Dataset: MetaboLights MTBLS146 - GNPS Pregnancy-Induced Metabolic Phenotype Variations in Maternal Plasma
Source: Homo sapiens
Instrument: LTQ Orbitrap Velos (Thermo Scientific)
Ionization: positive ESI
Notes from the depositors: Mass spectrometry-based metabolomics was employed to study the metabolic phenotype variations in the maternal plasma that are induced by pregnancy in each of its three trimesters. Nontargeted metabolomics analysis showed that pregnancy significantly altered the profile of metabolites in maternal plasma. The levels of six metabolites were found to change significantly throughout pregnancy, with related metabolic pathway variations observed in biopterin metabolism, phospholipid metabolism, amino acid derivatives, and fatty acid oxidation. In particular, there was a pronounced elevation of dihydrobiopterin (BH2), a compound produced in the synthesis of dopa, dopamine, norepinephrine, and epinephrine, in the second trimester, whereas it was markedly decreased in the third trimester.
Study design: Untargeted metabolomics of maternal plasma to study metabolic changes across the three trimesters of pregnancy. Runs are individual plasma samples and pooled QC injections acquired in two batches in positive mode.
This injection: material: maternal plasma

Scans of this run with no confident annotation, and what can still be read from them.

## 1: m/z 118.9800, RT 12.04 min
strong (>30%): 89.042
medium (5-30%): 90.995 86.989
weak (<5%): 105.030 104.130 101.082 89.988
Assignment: Reads as inorganic or metal-containing ion. A better scan would help confirm this.

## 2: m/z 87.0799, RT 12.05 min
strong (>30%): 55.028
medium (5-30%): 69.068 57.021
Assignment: Best ion formula, uncertain: C5H11O+. A better scan would help confirm this. Some main peaks are unassigned, so the spectrum may be mixed.

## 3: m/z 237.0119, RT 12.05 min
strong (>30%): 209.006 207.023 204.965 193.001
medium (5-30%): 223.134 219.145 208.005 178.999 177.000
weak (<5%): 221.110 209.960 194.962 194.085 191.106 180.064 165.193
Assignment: Reads as inorganic or metal-containing ion. A better scan would help confirm this.

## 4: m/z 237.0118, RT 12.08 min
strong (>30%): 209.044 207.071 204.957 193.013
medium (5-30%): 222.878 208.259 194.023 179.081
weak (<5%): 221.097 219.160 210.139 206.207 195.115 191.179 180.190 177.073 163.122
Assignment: Reads as inorganic or metal-containing ion. A better scan would help confirm this.

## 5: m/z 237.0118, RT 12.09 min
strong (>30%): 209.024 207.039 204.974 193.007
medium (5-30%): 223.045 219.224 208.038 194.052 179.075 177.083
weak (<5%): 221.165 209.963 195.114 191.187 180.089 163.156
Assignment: Reads as inorganic or metal-containing ion. A better scan would help confirm this.

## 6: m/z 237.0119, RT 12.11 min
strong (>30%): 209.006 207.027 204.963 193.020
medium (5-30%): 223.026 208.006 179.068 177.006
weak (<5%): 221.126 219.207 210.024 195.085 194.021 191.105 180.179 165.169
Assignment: Reads as inorganic or metal-containing ion. A better scan would help confirm this.

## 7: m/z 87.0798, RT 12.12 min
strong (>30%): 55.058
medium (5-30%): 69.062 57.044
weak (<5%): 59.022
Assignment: Best ion formula, uncertain: C5H11O+. Some main peaks are unassigned, so the spectrum may be mixed.

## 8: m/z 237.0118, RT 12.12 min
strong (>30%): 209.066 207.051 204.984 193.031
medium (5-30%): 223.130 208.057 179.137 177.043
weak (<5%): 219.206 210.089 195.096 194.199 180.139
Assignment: Reads as inorganic or metal-containing ion. A better scan would help confirm this.

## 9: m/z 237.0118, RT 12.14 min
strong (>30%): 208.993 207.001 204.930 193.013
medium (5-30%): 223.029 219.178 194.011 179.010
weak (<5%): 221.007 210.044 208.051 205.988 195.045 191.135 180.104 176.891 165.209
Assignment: Reads as inorganic or metal-containing ion. A better scan would help confirm this.

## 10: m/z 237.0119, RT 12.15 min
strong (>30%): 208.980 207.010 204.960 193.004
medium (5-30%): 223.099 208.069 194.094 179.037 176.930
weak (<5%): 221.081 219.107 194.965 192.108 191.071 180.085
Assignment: Reads as inorganic or metal-containing ion. A better scan would help confirm this.

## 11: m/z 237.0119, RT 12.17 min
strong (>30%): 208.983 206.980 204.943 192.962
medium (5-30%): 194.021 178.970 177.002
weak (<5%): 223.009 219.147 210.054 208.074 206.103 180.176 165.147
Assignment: Reads as inorganic or metal-containing ion. A better scan would help confirm this.

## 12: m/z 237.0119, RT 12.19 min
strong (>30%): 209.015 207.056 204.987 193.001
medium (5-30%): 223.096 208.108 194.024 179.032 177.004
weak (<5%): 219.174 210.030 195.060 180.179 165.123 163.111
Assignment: Reads as inorganic or metal-containing ion. A better scan would help confirm this.

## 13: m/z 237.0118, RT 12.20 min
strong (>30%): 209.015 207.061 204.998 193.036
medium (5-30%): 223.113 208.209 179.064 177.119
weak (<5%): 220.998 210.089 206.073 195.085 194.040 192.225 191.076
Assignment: Reads as inorganic or metal-containing ion. A better scan would help confirm this.

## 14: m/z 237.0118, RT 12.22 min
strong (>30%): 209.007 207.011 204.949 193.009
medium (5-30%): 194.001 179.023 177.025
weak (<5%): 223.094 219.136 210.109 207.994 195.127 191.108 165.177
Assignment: Reads as inorganic or metal-containing ion. A better scan would help confirm this.

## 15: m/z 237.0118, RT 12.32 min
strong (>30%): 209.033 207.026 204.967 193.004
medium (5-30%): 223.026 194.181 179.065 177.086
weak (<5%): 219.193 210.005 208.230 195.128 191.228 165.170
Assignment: Reads as inorganic or metal-containing ion. A better scan would help confirm this.

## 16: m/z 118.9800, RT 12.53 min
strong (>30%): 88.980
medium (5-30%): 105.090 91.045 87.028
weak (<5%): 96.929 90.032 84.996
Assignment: Reads as inorganic or metal-containing ion. A better scan would help confirm this.

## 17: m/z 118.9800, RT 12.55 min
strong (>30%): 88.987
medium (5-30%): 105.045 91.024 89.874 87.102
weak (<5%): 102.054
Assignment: Reads as inorganic or metal-containing ion. A better scan would help confirm this.

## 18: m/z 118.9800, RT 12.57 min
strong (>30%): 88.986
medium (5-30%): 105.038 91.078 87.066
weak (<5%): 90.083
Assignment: Reads as inorganic or metal-containing ion. A better scan would help confirm this.

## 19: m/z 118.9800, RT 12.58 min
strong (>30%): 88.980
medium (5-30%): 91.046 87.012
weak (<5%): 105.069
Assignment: Reads as inorganic or metal-containing ion. A better scan would help confirm this.

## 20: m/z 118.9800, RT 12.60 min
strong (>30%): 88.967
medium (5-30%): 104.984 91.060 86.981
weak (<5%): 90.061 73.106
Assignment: Reads as inorganic or metal-containing ion.

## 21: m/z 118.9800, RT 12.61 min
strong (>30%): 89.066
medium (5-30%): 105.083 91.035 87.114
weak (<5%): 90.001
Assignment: Reads as inorganic or metal-containing ion. A better scan would help confirm this.

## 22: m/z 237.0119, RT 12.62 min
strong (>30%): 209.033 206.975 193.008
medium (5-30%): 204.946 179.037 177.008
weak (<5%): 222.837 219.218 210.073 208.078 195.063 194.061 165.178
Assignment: Reads as inorganic or metal-containing ion. A better scan would help confirm this.

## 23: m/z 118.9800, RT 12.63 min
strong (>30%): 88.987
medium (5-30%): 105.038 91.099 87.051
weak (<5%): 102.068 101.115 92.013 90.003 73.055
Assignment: Reads as inorganic or metal-containing ion. A better scan would help confirm this.

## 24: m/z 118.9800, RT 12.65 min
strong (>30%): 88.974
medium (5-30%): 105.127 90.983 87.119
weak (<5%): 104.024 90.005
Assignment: Reads as inorganic or metal-containing ion. A better scan would help confirm this.

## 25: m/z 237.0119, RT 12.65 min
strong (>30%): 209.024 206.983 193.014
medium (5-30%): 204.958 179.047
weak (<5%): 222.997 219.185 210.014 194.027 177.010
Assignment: Reads as inorganic or metal-containing ion. A better scan would help confirm this.
